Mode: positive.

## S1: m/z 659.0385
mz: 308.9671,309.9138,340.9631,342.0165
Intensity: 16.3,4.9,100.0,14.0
Likely inorganic or metal-containing ion. Confidence 0.65. Retention 6.5 min.

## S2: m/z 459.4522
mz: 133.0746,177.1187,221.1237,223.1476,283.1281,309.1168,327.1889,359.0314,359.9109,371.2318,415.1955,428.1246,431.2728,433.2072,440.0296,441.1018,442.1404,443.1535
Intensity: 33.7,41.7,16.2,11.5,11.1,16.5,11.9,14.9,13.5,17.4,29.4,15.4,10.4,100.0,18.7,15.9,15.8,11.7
Ion formula probably C27H59N2O3+. Some main peaks are unassigned, so the spectrum may be mixed. Retention 4.1 min.

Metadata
Source: Fungi
MS platform: amaZon X
Preparation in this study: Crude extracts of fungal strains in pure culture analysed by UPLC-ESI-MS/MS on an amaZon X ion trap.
This injection: material: crude extract of pure fungal culture; setting: root endosphere isolate; method: UPLC-ESI-MS/MS, amaZon X
Title: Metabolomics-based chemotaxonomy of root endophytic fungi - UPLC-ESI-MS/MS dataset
